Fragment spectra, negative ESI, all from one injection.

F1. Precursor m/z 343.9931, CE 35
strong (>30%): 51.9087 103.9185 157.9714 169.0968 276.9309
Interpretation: Likely inorganic or metal-containing ion. It comes off at 20 s.

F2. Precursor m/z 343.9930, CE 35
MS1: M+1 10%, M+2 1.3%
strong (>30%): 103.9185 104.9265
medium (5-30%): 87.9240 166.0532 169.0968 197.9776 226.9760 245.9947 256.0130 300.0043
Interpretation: Likely inorganic or metal-containing ion. It comes off at 71 s.

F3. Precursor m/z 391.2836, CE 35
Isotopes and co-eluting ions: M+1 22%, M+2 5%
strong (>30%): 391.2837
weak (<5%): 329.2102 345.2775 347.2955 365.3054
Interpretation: Composition C24H39O4-; not identified further. It comes off at 118 s.

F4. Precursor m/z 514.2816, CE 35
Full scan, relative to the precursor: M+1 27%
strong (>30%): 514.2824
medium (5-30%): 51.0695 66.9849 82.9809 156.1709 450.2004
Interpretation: Ion formula probably C26H44NO7S-. It comes off at 231 s.

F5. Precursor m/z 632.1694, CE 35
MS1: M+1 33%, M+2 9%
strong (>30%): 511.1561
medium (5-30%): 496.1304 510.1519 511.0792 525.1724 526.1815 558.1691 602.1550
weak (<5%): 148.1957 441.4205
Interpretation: Ranked ion formulas (unconfirmed): C33H31NO10P- (score 0.19, explains 78%). It comes off at 292 s.

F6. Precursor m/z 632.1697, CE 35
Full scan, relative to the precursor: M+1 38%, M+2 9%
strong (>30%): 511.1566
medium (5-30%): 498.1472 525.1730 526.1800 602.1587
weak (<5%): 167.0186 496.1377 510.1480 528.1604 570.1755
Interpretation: Ranked ion formulas (unconfirmed): C19H40NO18P2- (score 0.19, explains 94%). It comes off at 386 s.

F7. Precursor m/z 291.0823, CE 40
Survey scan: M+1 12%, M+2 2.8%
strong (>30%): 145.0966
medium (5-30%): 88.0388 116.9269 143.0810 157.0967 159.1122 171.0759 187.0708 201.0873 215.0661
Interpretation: [M-H]- of C10H16N2O8; best candidate, uncertain: EDTA, O=C(O)CN(CCN(CC(=O)O)CC(=O)O)CC(=O)O. It comes off at 738 s.

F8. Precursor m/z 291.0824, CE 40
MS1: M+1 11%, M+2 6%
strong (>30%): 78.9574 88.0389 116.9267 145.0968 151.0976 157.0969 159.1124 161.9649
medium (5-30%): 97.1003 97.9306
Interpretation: Composition C10H15N2O8-; not identified further. It comes off at 877 s.

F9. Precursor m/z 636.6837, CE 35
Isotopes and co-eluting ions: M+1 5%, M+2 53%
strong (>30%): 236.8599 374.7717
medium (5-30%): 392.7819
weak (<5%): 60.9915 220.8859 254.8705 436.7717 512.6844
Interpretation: Likely inorganic or metal-containing ion. It comes off at 1034 s.

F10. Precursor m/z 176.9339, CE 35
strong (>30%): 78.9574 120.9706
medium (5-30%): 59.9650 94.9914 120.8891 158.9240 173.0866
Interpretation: Likely inorganic or metal-containing ion. The spectrum may be mixed. It comes off at 1065 s.

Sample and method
Species: Mus musculus
Instrument: Thermo Q Exactive Orbitrap
Sample metadata: genotype: wild type dam; material: maternal serum; health: normal pregnancy (euglycemic); time: embryonic day 12; treatment: 13C-glucose infusion of dam for 3 hours
Study: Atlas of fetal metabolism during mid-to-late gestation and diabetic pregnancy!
